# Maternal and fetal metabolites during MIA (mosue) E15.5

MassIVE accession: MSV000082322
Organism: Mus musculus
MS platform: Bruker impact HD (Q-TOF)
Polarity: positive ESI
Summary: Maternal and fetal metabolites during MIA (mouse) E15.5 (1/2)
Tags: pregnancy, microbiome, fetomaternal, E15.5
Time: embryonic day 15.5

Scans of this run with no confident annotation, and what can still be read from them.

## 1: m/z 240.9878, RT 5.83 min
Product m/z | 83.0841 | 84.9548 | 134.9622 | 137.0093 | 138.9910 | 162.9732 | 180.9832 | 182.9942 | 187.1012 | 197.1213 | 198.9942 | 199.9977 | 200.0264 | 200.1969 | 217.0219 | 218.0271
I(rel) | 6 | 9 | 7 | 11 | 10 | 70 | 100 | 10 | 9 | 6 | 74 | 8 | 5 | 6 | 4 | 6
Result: Reads as inorganic or metal-containing ion.

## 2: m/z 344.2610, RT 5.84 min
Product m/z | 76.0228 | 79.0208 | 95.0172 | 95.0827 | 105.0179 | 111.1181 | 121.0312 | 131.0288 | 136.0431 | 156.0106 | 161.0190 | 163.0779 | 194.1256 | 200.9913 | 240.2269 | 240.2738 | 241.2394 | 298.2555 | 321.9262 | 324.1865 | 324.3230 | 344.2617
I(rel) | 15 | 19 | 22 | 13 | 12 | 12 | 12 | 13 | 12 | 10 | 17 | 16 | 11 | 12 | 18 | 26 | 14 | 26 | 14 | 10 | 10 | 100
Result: Mass differences fit CH2O2 to 298.2555. Fragments with one fitting formula: 105.0179 C3H5O4+.

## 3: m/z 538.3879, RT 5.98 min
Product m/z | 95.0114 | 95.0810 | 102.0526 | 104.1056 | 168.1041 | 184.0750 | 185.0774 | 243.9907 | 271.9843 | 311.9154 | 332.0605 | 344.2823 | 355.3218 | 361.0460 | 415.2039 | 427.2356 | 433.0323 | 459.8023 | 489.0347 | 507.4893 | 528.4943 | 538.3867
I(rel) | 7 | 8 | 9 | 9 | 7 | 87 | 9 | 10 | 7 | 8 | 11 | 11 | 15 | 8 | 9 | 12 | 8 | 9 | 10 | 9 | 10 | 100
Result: Tentative composition C27H57NO7P+. Likely class: Glycerophospholipids.
Assigned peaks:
538.3867: precursor
355.3218: C25H41N+•
184.0750: C12H10NO+
104.1056: C5H14NO+
95.0114: C5H3O2+

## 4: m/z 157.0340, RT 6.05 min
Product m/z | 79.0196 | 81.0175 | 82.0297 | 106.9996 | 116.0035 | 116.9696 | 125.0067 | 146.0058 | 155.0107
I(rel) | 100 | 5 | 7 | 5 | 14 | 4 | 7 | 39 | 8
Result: Tentative composition C4H13O2S2+. The call may need more than this one scan. Much of the strong signal is not assigned to this ion.

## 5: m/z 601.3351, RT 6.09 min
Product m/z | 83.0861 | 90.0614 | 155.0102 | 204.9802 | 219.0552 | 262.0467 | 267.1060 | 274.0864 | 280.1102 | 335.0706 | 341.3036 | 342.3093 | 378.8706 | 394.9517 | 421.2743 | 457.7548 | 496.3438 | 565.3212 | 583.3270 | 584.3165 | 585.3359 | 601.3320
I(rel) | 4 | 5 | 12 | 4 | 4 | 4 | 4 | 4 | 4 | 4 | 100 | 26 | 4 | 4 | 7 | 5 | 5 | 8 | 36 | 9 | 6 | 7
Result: Probably LPI 18:0, C27H53O12P, as [M+H]+.
Assigned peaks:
601.3320: precursor
341.3036: C21H41O3+
335.0706: C9H20O11P+
155.0102: C3H8O5P+
83.0861: C6H11+

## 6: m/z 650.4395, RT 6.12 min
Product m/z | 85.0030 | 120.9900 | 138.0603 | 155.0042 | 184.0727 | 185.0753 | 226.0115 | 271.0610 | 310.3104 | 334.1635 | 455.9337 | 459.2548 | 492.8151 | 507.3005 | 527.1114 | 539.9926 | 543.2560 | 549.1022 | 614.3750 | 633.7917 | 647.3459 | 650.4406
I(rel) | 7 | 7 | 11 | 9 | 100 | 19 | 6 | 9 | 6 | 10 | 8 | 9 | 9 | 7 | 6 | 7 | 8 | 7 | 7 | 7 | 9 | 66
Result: Tentatively the lipid PC 25:1;O (C33H64NO9P, [M+H]+).
Assigned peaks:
650.4406: precursor
310.3104: C20H40NO+
184.0727: C5H15NO4P+

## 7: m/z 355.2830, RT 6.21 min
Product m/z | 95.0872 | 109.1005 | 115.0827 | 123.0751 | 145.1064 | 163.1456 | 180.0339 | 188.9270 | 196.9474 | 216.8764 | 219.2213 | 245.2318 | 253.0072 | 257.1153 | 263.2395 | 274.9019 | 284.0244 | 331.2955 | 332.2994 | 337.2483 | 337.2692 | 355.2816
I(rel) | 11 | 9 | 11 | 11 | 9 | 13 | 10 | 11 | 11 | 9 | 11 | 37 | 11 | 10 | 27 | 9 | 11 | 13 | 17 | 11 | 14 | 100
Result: Tentative composition C21H39O4+. Much of the strong signal is not assigned to this ion.

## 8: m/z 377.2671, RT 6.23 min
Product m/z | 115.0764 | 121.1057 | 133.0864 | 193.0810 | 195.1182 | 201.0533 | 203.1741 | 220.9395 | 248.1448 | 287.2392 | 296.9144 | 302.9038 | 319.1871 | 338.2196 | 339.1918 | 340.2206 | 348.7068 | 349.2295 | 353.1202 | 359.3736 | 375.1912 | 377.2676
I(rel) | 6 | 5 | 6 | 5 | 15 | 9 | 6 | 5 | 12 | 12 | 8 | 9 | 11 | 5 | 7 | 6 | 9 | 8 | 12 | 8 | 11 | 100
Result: Tentative composition C21H38NaO4+. Another ion of the same compound would help confirm this.

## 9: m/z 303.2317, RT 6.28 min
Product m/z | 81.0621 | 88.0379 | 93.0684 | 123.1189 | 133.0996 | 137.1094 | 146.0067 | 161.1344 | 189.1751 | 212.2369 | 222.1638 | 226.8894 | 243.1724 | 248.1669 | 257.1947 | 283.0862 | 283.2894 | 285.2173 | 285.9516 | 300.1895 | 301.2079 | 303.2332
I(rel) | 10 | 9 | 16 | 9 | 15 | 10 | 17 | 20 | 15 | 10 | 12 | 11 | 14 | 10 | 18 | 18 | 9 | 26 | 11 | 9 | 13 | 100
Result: Fragments with one fitting formula: 88.0379 C3H6NO2+.

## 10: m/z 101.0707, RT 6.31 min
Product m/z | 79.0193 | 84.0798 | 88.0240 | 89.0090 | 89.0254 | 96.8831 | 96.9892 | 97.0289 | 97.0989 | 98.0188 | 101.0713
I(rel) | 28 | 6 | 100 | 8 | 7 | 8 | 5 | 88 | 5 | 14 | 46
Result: Ion C4H9N2O+, likely [M+H]+ of C4H8N2O; structure open. Much of the strong signal is not assigned to this ion.

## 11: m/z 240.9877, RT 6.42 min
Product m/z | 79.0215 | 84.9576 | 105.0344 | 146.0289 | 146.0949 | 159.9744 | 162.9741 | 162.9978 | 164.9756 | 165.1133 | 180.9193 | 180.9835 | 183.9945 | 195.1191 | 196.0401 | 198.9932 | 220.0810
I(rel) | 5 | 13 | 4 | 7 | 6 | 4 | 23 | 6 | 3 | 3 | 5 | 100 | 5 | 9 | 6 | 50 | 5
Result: Reads as inorganic or metal-containing ion.

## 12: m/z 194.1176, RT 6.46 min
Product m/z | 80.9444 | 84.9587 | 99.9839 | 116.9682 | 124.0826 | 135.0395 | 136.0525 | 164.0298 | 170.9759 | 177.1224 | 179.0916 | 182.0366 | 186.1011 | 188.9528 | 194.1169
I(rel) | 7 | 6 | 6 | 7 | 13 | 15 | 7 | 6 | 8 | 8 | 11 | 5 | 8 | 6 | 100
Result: Tentative composition C11H16NO2+.

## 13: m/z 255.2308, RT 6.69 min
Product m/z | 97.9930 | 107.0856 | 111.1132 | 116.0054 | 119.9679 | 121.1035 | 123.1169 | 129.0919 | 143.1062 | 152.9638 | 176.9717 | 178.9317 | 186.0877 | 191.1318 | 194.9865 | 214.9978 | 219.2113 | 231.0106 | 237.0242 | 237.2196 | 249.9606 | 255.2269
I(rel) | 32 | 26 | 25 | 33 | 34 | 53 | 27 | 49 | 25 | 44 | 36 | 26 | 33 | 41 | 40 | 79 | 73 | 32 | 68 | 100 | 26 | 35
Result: Composition C16H31O2+; not identified further. Much of the strong signal is not assigned to this ion.

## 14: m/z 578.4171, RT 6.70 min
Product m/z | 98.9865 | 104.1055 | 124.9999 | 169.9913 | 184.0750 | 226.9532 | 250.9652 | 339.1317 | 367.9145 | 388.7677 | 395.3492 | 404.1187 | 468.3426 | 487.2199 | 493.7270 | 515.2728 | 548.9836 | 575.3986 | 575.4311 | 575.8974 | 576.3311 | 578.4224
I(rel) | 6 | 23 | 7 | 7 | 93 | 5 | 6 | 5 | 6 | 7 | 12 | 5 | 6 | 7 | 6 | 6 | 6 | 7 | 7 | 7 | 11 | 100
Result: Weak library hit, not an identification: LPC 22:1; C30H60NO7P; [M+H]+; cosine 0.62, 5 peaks. Candidate ion formulas, none certain: C30H61NO7P+ (46% of fragment height). Top candidate: [M+H]+ of C30H60NO7P. If C30H61NO7P+: fragments: 468.3426 C23H51NO6P+, 395.3492 C25H47O3+, 184.0750 C12H10NO+, 124.9999 C2H6O4P+, 104.1055 C5H14NO+.

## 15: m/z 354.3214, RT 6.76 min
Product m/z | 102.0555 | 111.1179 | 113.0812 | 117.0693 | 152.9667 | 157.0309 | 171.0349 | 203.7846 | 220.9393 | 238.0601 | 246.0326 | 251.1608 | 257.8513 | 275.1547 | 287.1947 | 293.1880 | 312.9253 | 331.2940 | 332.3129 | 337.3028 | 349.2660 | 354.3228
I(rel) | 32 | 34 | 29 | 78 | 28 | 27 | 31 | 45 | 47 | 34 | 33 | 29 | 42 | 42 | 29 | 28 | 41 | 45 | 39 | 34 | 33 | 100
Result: Fragments with one fitting formula: 117.0693 C9H9+, 113.0812 C4H9N4+, 102.0555 C4H8NO2+.

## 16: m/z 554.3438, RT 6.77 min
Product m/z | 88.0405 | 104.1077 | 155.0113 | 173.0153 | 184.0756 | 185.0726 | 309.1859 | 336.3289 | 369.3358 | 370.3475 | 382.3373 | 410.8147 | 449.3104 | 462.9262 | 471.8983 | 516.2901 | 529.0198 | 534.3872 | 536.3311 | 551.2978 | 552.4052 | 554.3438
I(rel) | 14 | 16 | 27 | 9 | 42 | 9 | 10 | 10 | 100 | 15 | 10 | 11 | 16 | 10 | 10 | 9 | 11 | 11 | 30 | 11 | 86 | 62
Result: Tentatively the lipid LPS 20:0 (C26H52NO9P, [M+H]+).

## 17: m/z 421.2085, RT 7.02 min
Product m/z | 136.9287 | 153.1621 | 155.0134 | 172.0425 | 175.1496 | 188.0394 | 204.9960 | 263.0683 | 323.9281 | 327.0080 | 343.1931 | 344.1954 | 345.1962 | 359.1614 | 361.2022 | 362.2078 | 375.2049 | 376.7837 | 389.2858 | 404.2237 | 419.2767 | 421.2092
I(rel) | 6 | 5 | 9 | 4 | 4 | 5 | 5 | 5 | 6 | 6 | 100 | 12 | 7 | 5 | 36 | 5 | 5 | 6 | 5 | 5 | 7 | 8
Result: Tentative composition C23H30N2NaO4+.

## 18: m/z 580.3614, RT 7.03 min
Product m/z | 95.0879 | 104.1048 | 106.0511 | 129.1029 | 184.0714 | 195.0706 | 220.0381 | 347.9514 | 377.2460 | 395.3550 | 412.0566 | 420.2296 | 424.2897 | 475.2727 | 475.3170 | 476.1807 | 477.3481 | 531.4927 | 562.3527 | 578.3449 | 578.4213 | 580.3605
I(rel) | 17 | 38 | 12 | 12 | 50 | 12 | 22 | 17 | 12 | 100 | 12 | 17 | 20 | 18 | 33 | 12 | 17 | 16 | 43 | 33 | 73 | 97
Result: Tentative composition C28H55NO9P+.

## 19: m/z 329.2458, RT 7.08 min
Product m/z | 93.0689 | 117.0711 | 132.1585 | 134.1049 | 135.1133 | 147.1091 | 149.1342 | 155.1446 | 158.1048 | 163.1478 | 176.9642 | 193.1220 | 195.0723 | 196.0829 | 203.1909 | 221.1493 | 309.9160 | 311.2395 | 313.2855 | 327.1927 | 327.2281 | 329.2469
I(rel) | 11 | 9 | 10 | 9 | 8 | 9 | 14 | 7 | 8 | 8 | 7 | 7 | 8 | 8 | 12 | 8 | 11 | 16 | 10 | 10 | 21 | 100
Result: Tentative composition C22H33O2+.

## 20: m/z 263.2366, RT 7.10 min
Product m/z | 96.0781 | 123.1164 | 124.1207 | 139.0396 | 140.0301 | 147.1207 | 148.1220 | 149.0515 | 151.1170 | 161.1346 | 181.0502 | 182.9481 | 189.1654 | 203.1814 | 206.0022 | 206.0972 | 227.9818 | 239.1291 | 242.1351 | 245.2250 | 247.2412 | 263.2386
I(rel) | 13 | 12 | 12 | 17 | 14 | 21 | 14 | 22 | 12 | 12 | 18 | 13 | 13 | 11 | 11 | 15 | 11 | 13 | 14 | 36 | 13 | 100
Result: Mass differences fit H2O to 245.2250. Fragments with one fitting formula: 123.1164 C9H15+.

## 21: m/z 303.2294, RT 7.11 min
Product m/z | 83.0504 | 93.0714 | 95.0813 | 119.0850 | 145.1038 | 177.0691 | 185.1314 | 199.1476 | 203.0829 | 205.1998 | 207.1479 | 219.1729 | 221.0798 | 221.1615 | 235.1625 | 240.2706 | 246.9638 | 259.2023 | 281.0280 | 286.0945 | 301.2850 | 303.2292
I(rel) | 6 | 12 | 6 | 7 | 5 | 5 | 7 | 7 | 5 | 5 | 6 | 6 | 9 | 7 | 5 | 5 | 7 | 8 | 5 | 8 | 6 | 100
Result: Composition C18H32NaO2+; not identified further. Another ion of the same compound would help confirm this.

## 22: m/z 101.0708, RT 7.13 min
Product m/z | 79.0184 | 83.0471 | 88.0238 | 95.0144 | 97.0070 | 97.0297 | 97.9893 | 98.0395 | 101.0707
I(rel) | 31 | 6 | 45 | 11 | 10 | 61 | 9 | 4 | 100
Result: Ion C4H9N2O+, likely [M+H]+ of C4H8N2O; structure open.
